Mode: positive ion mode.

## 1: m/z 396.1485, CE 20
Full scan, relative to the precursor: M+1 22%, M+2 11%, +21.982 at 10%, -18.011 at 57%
220.1176 = 999 (C9H18NO5+ loss of C6H8O6)
55.0181 = 313 (C3H3O+)
231.0486 = 270 (C9H11O7+ loss of C6H15NO4)
202.1082 = 212
45.0334 = 179 (C2H5O+)
43.0182 = 169 (C2H3O+)
72.0441 = 125 (C3H6NO+)
59.0495 = 124 (C3H7O+)
70.0647 = 106 (C4H8N+)
221.1202 = 100
90.0546 = 99 (C3H8NO2+)
148.0982 = 91
141.0192 = 83
220.0950 = 76 (C12H14NO3+ loss of C3H12O8)
56.0498 = 68 (C3H6N+)
167.0550 = 68 (C5H11O6+)
184.0974 = 63
360.1304 = 60
Ion formula probably C15H26NO11+. A better scan would help confirm this. It comes off at 5.2 min.

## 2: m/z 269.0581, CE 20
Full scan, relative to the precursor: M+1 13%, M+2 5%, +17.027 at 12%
180.0112 = 999 (C8H6NO2S+ loss of C3H7NO2)
152.0171 = 164
124.0207 = 126 (C6H6NS+ loss of C5H7NO4)
42.0342 = 83 (C2H4N+)
181.0166 = 83
56.0499 = 78 (C3H6N+)
97.0109 = 58 (C5H5S+ loss of C6H8N2O4)
43.0187 = 56
45.0334 = 56 (C2H5O+)
211.1075 = 52
44.9783 = 43 (CHS+)
73.0274 = 40 (C3H5O2+ loss of C8H8N2O2S)
53.0386 = 40
63.0226 = 35
136.0401 = 35
Ion formula probably C11H13N2O4S+. It comes off at 5.2 min.

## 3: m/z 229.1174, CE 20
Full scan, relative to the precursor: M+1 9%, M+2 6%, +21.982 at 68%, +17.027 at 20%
85.0273 = 999 (C4H5O2+ loss of C6H12N2O2)
44.0495 = 826 (C2H6N+ loss of C8H11NO4)
109.0772 = 739
151.0864 = 645 (C8H11N2O+ loss of C2H6O3)
121.0769 = 614
57.0333 = 574 (C3H5O+ loss of C7H12N2O3)
53.0024 = 566 (C3HO+ loss of C7H16N2O3)
112.0902 = 566
193.0972 = 527 (C10H13N2O2+ loss of 2 H2O)
70.0671 = 503
142.0903 = 456
84.0451 = 440
130.0860 = 440 (C6H12NO2+ loss of C4H5NO2)
86.0960 = 433 (C5H12N+ loss of C5H5NO4)
60.0427 = 401
46.0283 = 393 (CH4NO+ loss of C9H13NO3)
137.0680 = 385
97.0393 = 378 (C4H5N2O+ loss of C6H12O3)
Ion formula probably C10H17N2O4+. It comes off at 5.2 min.

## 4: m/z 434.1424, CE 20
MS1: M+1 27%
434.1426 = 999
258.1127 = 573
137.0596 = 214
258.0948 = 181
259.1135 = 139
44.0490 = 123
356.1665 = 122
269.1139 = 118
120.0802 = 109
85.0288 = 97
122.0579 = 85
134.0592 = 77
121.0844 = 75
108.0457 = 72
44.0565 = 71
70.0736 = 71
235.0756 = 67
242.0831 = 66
Ion formula probably C21H24NO9+. It comes off at 5.2 min.

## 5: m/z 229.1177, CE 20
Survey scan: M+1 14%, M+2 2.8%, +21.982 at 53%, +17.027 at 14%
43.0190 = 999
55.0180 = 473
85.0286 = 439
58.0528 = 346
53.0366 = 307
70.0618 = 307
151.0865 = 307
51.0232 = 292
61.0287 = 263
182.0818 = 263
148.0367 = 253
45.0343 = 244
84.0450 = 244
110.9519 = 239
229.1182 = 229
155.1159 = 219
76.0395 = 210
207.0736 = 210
Small ions: 151.0865 C8H11N2O+, 85.0286 C4H5O2+, 76.0395 C2H6NO2+, 61.0287 C2H5O2+, 55.0180 C3H3O+, 51.0232 C4H3+. Formula: undetermined. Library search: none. It comes off at 5.2 min.

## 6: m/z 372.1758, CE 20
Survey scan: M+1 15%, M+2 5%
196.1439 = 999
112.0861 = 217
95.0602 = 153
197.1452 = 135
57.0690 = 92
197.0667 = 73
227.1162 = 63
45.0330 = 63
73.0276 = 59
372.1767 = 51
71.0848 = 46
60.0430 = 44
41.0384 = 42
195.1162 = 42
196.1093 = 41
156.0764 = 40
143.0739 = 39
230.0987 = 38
Losses from the precursor: C6H8O6 to 196.1439. Small ions: 112.0861 C5H10N3+, 95.0602 C5H7N2+, 73.0276 C3H5O2+, 57.0690 C4H9+, 45.0330 C2H5O+. Formula: undetermined. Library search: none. It comes off at 5.2 min.

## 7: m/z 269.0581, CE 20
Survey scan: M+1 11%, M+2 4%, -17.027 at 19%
180.0106 = 999 (C8H6NO2S+ loss of C3H7NO2)
42.0339 = 130 (C2H4N+)
152.0155 = 111 (C7H6NOS+ loss of C4H7NO3)
211.1061 = 90
45.0332 = 88 (C2H5O+)
124.0202 = 63 (C6H6NS+ loss of C5H7NO4)
97.0092 = 56
136.0385 = 53 (C7H6NO2+ loss of C4H7NO2S)
125.0071 = 50
182.0070 = 47
114.0531 = 44
181.0147 = 43
152.1083 = 30
126.0065 = 30
Ion formula probably C11H13N2O4S+. It comes off at 5.2 min.

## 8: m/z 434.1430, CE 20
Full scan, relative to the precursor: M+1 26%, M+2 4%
258.1115 = 999 (C15H16NO3+ loss of C6H8O6)
434.1427 = 449 (C21H24NO9+ (precursor))
243.0877 = 225 (C14H13NO3+•)
108.0441 = 163 (C6H6NO+)
137.0593 = 157 (C8H9O2+)
134.0586 = 115 (C8H8NO+)
269.1131 = 113
259.1147 = 78
211.1063 = 59
56.0505 = 53
120.0794 = 53 (C8H10N+)
356.1701 = 50
114.0541 = 50 (C5H8NO2+)
53.0412 = 45
122.0606 = 43
41.0390 = 42 (C3H5+)
44.0484 = 38
186.1237 = 36
Ion formula probably C21H24NO9+. It comes off at 5.1 min.

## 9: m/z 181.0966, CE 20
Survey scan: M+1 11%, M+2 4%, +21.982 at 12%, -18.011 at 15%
70.0646 = 999 (C4H8N+ loss of C5H5NO2)
181.0965 = 743 (C9H13N2O2+ (precursor))
51.0224 = 299 (C4H3+ loss of C5H10N2O2)
42.0330 = 210 (C2H4N+ loss of C7H9NO2)
55.0540 = 174 (C4H7+ loss of C5H6N2O2)
178.1061 = 169
44.9786 = 162
57.0698 = 145 (C4H9+ loss of C5H4N2O2)
114.0544 = 128 (C5H8NO2+ loss of C4H5N)
43.0535 = 113 (C3H7+ loss of C6H6N2O2)
53.0390 = 101 (C4H5+ loss of C5H8N2O2)
63.0228 = 97 (C5H3+ loss of C4H10N2O2)
82.0824 = 92
118.0633 = 92
136.0800 = 77
163.0869 = 72 (C9H11N2O+ loss of H2O)
125.0705 = 60 (C6H9N2O+ loss of C3H4O)
148.0711 = 55
Ion formula probably C9H13N2O2+. It comes off at 5.2 min.

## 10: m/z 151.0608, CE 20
151.0615 = 999 (C6H7N4O+ (precursor))
42.0354 = 775
55.0296 = 469 (C2H3N2+ loss of C4H4N2O)
110.0336 = 378 (C4H4N3O+ loss of C2H3N)
53.0378 = 225 (C4H5+ loss of C2H2N4O)
68.0487 = 211 (C4H6N+ loss of C2HN3O)
69.0440 = 192 (C3H5N2+ loss of C3H2N2O)
40.0175 = 160 (C2H2N+ loss of C4H5N3O)
139.8456 = 156
54.0340 = 146 (C3H4N+ loss of C3H3N3O)
67.0284 = 101 (C3H3N2+ loss of C3H4N2O)
The ion is C6H7N4O+. It comes off at 5.1 min.

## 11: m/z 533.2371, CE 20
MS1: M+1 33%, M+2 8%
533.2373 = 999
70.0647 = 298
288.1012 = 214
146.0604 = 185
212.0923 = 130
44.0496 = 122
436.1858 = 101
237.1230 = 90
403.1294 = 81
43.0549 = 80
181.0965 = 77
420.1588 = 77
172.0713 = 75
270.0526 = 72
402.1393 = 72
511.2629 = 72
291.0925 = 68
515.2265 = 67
Losses from the precursor: H2O to 515.2265. Small ions: 172.0713 C6H10N3O3+, 70.0647 C4H8N+, 44.0496 C2H6N+. Possible markers: 70.0647 (proline immonium). Formula: undetermined. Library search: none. It comes off at 5.2 min.

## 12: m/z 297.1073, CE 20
166.0713 = 999 (C5H12NO5+ loss of C8H5NO)
149.0456 = 430 (C8H7NO2+•)
152.0562 = 346
70.0288 = 248 (C3H4NO+)
135.0297 = 220
44.0494 = 198 (C2H6N+)
165.0542 = 182 (C9H9O3+ loss of C4H8N2O3)
136.0753 = 165 (C8H10NO+ loss of C5H7NO5)
46.0285 = 118 (CH4NO+)
43.0177 = 111 (C2H3O+)
110.0335 = 92
182.0808 = 87 (C9H12NO3+ loss of C4H5NO3)
251.1031 = 75
57.0328 = 62 (C3H5O+)
43.0296 = 59
55.0171 = 55 (C3H3O+)
123.0450 = 55
59.0489 = 47 (C3H7O+)
Tentatively NC(CC(=O)NC(Cc1ccc(O)cc1)C(=O)O)C(=O)O or a related isomer (C13H16N2O6, [M+H]+). It comes off at 5.1 min.
Candidates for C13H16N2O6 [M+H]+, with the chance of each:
- NC(CC(=O)NC(Cc1ccc(O)cc1)C(=O)O)C(=O)O, p=24%
- Aspartyltyrosine, NC(CC(=O)O)C(=O)NC(Cc1ccc(O)cc1)C(=O)O, p=14%
- none of these, p=62%

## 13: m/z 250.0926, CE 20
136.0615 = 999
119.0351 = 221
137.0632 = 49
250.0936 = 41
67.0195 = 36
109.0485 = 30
Candidate ion formulas, none certain: C10H12N5O3+, score 0.74. If right, neutral C10H11N5O3, [M+H]+. If C10H12N5O3+: fragment formulas: 136.0615 C5H6N5+, 119.0351 C5H3N4+. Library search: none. It comes off at 5.1 min.

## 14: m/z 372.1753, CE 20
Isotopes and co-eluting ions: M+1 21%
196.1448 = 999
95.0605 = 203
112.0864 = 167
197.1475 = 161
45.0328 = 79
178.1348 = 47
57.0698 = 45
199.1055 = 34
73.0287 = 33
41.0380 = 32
Losses from the precursor: C6H8O6 to 196.1448. Small ions: 112.0864 C5H10N3+, 95.0605 C5H7N2+, 45.0328 C2H5O+. Candidate ion formulas, none certain: C16H26N3O7+, score 0.26. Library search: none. It comes off at 5.2 min.

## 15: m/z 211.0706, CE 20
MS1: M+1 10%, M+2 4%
165.0658 = 999 (C8H9N2O2+ loss of CH2O2)
211.0713 = 267 (C9H11N2O4+ (precursor))
70.0651 = 260 (C4H8N+ loss of C5H3NO4)
150.0417 = 153 (C7H6N2O2+•)
80.0505 = 120
53.0383 = 113 (C4H5+ loss of C5H6N2O4)
166.0691 = 110
138.0562 = 92
42.0336 = 92 (C2H4N+ loss of C7H7NO4)
141.0415 = 73
51.0233 = 55 (C4H3+ loss of C5H8N2O4)
109.0514 = 53
86.0595 = 51 (C4H8NO+ loss of C5H3NO3)
78.0345 = 45 (C5H4N+ loss of C4H7NO4)
43.0294 = 44
68.0480 = 44
170.0833 = 43
55.0415 = 40
C9H11N2O4+; most likely C9H10N2O4 as [M+H]+. No structure assigned. Likely class: Carboxylic acids and derivatives. A better scan would help confirm this. It comes off at 5.2 min.

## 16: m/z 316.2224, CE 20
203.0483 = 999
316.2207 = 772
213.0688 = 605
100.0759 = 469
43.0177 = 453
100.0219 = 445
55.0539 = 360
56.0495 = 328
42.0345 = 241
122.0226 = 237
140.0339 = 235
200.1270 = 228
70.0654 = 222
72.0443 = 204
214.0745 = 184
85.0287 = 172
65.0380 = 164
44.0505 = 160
Small ions: 100.0759 C5H10NO+, 72.0443 C3H6NO+, 70.0654 C4H8N+, 65.0380 C5H5+, 56.0495 C3H6N+, 55.0539 C4H7+, 43.0177 C2H3O+. Possible markers: 70.0654 (proline immonium). Formula: undetermined. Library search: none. The spectrum may be mixed. It comes off at 5.2 min.

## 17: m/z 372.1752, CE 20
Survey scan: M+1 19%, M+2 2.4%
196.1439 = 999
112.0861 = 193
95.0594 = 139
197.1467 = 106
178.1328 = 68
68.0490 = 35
Losses from the precursor: C6H8O6 to 196.1439. Candidate ion formulas, none certain: C16H26N3O7+, score 0.51. If C16H26N3O7+: fragments: 196.1439 C10H18N3O+, 178.1328 C10H16N3+, 112.0861 C5H10N3+, 95.0594 C5H7N2+. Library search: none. It comes off at 5.2 min.

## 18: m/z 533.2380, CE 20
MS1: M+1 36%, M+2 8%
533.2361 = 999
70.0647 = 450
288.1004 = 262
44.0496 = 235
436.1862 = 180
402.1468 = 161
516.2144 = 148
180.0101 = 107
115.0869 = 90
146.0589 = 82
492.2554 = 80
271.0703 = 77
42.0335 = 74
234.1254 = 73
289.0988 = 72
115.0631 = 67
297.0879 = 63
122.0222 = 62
Small ions: 70.0647 C4H8N+, 44.0496 C2H6N+, 42.0335 C2H4N+. Possible markers: 70.0647 (proline immonium). Formula: undetermined. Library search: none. It comes off at 5.2 min.

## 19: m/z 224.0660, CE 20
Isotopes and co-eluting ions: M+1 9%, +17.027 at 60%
67.0176 = 999 (C4H3O+ loss of C5H7N3O3)
57.0331 = 614 (C3H5O+ loss of C6H5N3O3)
55.0301 = 598
110.0346 = 539 (C4H4N3O+ loss of C5H6O3)
178.0876 = 307
149.0458 = 299 (C8H7NO2+•)
92.0492 = 216 (C6H6N+ loss of C3H4N2O4)
206.0796 = 212
149.0229 = 208 (C8H5O3+ loss of CH5N3O)
46.0652 = 205
61.0419 = 205
134.0596 = 205 (C8H8NO+ loss of CH2N2O3)
177.1051 = 201
208.0976 = 201
162.0932 = 197
120.0441 = 193 (C7H6NO+ loss of C2H4N2O3)
128.0465 = 193
138.0673 = 185 (C8H10O2+•)
Ion formula probably C9H10N3O4+. Another ion of the same compound would help confirm this. It comes off at 5.1 min.

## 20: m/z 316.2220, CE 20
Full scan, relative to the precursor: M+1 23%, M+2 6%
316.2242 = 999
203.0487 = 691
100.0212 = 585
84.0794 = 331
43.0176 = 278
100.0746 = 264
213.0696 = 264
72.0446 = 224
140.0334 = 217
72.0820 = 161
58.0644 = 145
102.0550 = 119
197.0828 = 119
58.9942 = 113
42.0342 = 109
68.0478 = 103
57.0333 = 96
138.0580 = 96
Small ions: 102.0550 C4H8NO2+, 72.0446 C3H6NO+, 58.0644 C3H8N+, 57.0333 C3H5O+, 43.0176 C2H3O+, 42.0342 C2H4N+. Formula: undetermined. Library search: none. It comes off at 5.2 min.

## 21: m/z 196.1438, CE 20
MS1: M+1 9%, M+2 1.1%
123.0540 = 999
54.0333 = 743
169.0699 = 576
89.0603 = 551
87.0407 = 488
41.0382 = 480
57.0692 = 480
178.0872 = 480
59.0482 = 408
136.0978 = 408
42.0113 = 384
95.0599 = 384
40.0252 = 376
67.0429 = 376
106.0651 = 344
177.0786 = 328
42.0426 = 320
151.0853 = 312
Losses from the precursor: C2H7N to 151.0853. Small ions: 106.0651 C7H8N+, 95.0599 C5H7N2+, 57.0692 C4H9+, 54.0333 C3H4N+, 41.0382 C3H5+. Formula: undetermined. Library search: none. It comes off at 5.2 min.

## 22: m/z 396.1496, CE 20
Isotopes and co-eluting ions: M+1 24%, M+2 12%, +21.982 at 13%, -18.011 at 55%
220.1176 = 999 (C9H18NO5+ loss of C6H8O6)
55.0177 = 601 (C3H3O+)
202.1071 = 494 (C9H16NO4+ loss of C6H10O7)
70.0656 = 454 (C4H8N+)
231.0494 = 318 (C9H11O7+ loss of C6H15NO4)
90.0545 = 259 (C3H8NO2+)
45.0331 = 253 (C2H5O+)
43.0180 = 249 (C2H3O+)
220.0596 = 233
57.0699 = 193 (C4H9+)
378.1393 = 157 (C15H24NO10+ loss of H2O)
151.0601 = 135 (C5H11O5+)
116.0318 = 133
113.0225 = 127 (C5H5O3+)
84.0796 = 109 (C5H10N+)
73.0277 = 104 (C3H5O2+)
184.0938 = 102
178.0855 = 101 (C10H12NO2+)
Ion formula probably C15H26NO11+. A better scan would help confirm this. It comes off at 5.2 min.

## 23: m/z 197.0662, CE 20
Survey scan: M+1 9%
42.0338 = 999 (C2H4N+ loss of C5H5N3O3)
197.0659 = 869 (C7H9N4O3+ (precursor))
182.0428 = 277 (C6H6N4O3+•)
43.0286 = 146
120.0694 = 133
161.1078 = 92
43.0549 = 90 (C3H7+ loss of C4H2N4O3)
53.0389 = 76 (C4H5+ loss of C3H4N4O3)
69.0210 = 76
179.0581 = 76
56.0124 = 73 (C2H2NO+ loss of C5H7N3O2)
151.0637 = 73
44.0361 = 64
44.9966 = 64 (CHO2+ loss of C6H8N4O)
138.0317 = 64
58.0299 = 63
169.0706 = 63 (C6H9N4O2+ loss of CO)
139.0509 = 60
Ion formula probably C7H9N4O3+. It comes off at 5.1 min.
Candidates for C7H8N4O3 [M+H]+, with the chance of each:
- 6,8-dihydroxy-3,7-dimethylpurin-2-one, Cn1c(=O)[nH]c(=O)c2c1[nH]c(=O)n2C, p=23%
- Cn1c(=O)[nH]c(=O)c2[nH]c(=O)n(C)c21, p=7%
- none of these, p=70%

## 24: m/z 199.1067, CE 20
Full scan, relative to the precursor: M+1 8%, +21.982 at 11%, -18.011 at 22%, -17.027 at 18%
109.0753 = 999 (C6H9N2+ loss of C3H6O3)
163.0872 = 647
135.0911 = 379 (C8H11N2+ loss of CH2O2 + H2O)
53.0385 = 371 (C4H5+ loss of C5H10N2O3)
61.0280 = 288 (C2H5O2+ loss of C7H10N2O)
45.0333 = 286 (C2H5O+ loss of C7H10N2O2)
121.0747 = 284 (C7H9N2+ loss of C2H6O3)
43.0177 = 261 (C2H3O+ loss of C7H12N2O2)
42.0338 = 199 (C2H4N+ loss of C7H11NO3)
145.0750 = 193 (C9H9N2+ loss of 3 H2O)
181.0980 = 187
56.0486 = 166 (C3H6N+ loss of C6H9NO3)
66.0338 = 164 (C4H4N+ loss of C5H11NO3)
121.0647 = 145 (C8H9O+ loss of CH6N2O2)
51.0222 = 137 (C4H3+ loss of C5H12N2O3)
44.0127 = 133 (CH2NO+ loss of C8H13NO2)
156.0629 = 133
68.0479 = 130
C9H15N2O3+; most likely C9H14N2O3 as [M+H]+. No structure assigned. It comes off at 5.1 min.
Candidates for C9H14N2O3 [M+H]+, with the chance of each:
- 2-Methyl-3-(2',3',4'-trihydroxybutyl)pyrazine, Cc1nccnc1CC(O)C(O)CO, p=30%
- 4-(6-methylpyrazin-2-yl)butane-1,2,3-triol, Cc1cncc(CC(O)C(O)CO)n1, p=3%
- none of these, p=67%

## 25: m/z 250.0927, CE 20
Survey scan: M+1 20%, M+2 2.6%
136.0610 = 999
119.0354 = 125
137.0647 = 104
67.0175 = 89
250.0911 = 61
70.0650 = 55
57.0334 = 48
Candidate ion formulas, none certain: C10H12N5O3+, score 0.82. If right, neutral C10H11N5O3, [M+H]+. If C10H12N5O3+: fragment formulas: 136.0610 C5H6N5+, 119.0354 C5H3N4+, 70.0650 C4H8N+, 67.0175 C4H3O+, 57.0334 C3H5O+. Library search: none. It comes off at 5.1 min.

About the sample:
Species: Homo sapiens
Acquired on: Bruker TIMS tof MS
Study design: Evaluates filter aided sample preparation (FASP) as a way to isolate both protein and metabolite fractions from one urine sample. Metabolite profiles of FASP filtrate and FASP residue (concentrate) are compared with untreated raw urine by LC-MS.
Extract: FASP residue (concentrate)
Material: urine
This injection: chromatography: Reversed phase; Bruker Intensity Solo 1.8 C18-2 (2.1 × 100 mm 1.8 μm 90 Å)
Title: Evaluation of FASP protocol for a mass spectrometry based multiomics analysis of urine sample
